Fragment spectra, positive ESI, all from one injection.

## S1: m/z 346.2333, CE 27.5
m/z 187.1442/1.000 C9H19N2O2+,86.0971/0.575 C5H12N+,215.1391/0.281 C10H19N2O3+,74.0608/0.240 C3H8NO+,101.0714/0.219 C4H9N2O+,142.1227/0.092 C8H16NO+,56.0504/0.090 C3H6N+,84.0451/0.070 C4H6NO+,143.1179/0.065 C7H15N2O+,58.0661/0.043 C3H8N+,245.1860/0.041 C12H25N2O3+,70.0659/0.040 C4H8N+,81.0705/0.038,132.1018/0.031
Assignment: [M+H]+ of C16H31N3O5; a weak lead is Thr-Ile-Leu, CCC(C)C(NC(=O)C(N)C(C)O)C(=O)NC(CC(C)C)C(=O)O or something close to it. Likely class: Polypeptides. Estimated probability 0.51.
Structure candidates for C16H31N3O5 [M+H]+, most likely first: Thr-Ile-Leu, CCC(C)C(NC(=O)C(N)C(C)O)C(=O)NC(CC(C)C)C(=O)O (0.08) | Thr-Ile-Ile, CCC(C)C(NC(=O)C(NC(=O)C(N)C(C)O)C(C)CC)C(=O)O (0.05) | Thr-Leu-Leu, CC(C)CC(NC(=O)C(CC(C)C)NC(=O)C(N)C(C)O)C(=O)O (0.05) | Thr-Leu-Ile, CCC(C)C(NC(=O)C(CC(C)C)NC(=O)C(N)C(C)O)C(=O)O (0.04) | other (0.78)

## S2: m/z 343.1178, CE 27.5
m/z 325.1069/1.000 C19H17O5+,307.0965/0.788 C19H15O4+,265.0860/0.724 C17H13O3+,137.0598/0.671 C8H9O2+,293.0806/0.658 C18H13O4+,153.0547/0.642 C8H9O3+,205.0651/0.456 C15H9O+,233.0595/0.409 C16H9O2+,250.0625/0.382 C16H10O3+•,201.0543/0.373 C12H9O3+,237.0910/0.356 C16H13O2+,222.0675/0.334 C15H10O2+•,292.0730/0.253 C18H12O4+•,297.1116/0.224
Assignment: [M+H]+ of C19H18O6; a weak lead is Decarboxylated 8,5'-diferulic acid, COc1cc(C=Cc2cc(C=CC(=O)O)cc(OC)c2O)ccc1O or something close to it. Estimated probability 0.54.
Structure candidates for C19H18O6 [M+H]+, most likely first: Decarboxylated 8,5'-diferulic acid, COc1cc(C=Cc2cc(C=CC(=O)O)cc(OC)c2O)ccc1O (0.08) | COc1cc(C=Cc2cc(O)c(OC)cc2C=CC(=O)O)ccc1O (0.08) | other (0.84)

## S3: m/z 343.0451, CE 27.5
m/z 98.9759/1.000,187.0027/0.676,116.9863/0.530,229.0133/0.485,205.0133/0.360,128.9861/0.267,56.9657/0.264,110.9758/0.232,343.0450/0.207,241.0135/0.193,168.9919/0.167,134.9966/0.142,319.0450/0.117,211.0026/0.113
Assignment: Reads as calcium adduct ion (CaC11H15N2O8+). Estimated probability 0.70.

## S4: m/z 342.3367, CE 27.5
m/z 283.2632/1.000 C18H35O2+,342.3362/0.422 precursor,57.0708/0.186 C4H9+,71.0863/0.102 C5H11+,85.1018/0.046 C6H13+,95.0861/0.043 C7H11+,69.0708/0.034,81.0706/0.034,67.0551/0.026,83.0863/0.025,73.0292/0.024,55.0551/0.021
Assignment: [M]+ of C21H44NO2; probably hexadecanoylcholine, CCCCCCCCCCCCCCCC(=O)OCC[N+](C)(C)C or a near isomer. Estimated probability 0.71.
Structure candidates for C21H44NO2 [M]+, most likely first: hexadecanoylcholine, CCCCCCCCCCCCCCCC(=O)OCC[N+](C)(C)C (0.71) | other (0.29)

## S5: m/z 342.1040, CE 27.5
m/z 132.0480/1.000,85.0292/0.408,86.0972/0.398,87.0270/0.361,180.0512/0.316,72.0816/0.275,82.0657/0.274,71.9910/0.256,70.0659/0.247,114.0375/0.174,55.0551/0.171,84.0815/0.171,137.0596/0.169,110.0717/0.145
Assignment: Precursor loses C6H10O5 to 180.0512. Low-mass fragments fit 110.0717 C5H8N3+, 82.0657 C5H8N+. No formula scored well. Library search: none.

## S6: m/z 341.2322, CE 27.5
m/z 181.1224/1.000 C11H17O2+,93.0705/0.226 C7H9+,81.0706/0.190 C6H9+,111.0444/0.168 C6H7O2+,97.0290/0.160 C5H5O2+,131.0856/0.158 C10H11+,95.0861/0.157 C7H11+,79.0550/0.155 C6H7+,67.0551/0.131 C5H7+,71.0863/0.130 C5H11+,91.0548/0.127 C7H7+,121.1015/0.118 C9H13+,121.0651/0.116 C8H9O+,149.0963/0.106 C10H13O+
Assignment: C19H33O5+; most likely C19H32O5 as [M+H]+. No structure assigned. Estimated probability 0.81.

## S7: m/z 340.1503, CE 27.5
m/z 136.0758/1.000 C8H10NO+,193.0973/0.393 C10H13N2O2+,322.1398/0.092 C15H20N3O5+,119.0495/0.089 C8H7O+,91.0548/0.076 C7H7+,182.0813/0.075 C9H12NO3+,120.0659/0.067 C4H10NO3+,221.0920/0.053 C11H13N2O3+,165.0549/0.046 C9H9O3+,265.1179/0.045,74.0610/0.044 C3H8NO+,131.0817/0.042 C5H11N2O2+,159.0770/0.041 C6H11N2O3+,110.0717/0.036
Assignment: [M+H]+ of C15H21N3O6; a weak lead is Gly-Tyr-Thr, CC(O)C(NC(=O)C(Cc1ccc(O)cc1)NC(=O)CN)C(=O)O or something close to it. Estimated probability 0.51.
Structure candidates for C15H21N3O6 [M+H]+, most likely first: Gly-Tyr-Thr, CC(O)C(NC(=O)C(Cc1ccc(O)cc1)NC(=O)CN)C(=O)O (0.21) | other (0.79)

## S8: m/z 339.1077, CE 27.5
m/z 177.0547/1.000 C10H9O3+,145.0284/0.529 C9H5O2+,117.0338/0.196 C8H5O+,149.0598/0.075 C9H9O2+,69.0343/0.064 C4H5O+,89.0391/0.051 C7H5+,98.0970/0.044,339.1050/0.032 precursor,127.0391/0.029
Assignment: [M+H-H2O]+ of C16H20O9; a weak lead is HY-N2723, COc1cc(C=CC(=O)OCC2OC(O)C(O)C(O)C2O)ccc1O or something close to it. Likely class: Cinnamic acids and derivatives. Estimated probability 0.51.
Structure candidates for C16H20O9 [M+H-H2O]+, most likely first: HY-N2723, COc1cc(C=CC(=O)OCC2OC(O)C(O)C(O)C2O)ccc1O (0.19) | Feruloyl Hexoside, COc1cc(C=CC(=O)OC2OC(CO)C(O)C(O)C2O)ccc1O (0.14) | other (0.67)

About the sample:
Species named by the depositors: Raphanus sativus
Acquired on: Q Exactive
Data set: Reference metabolome of Raphanus sativus, several tissues, redundant spectra removed
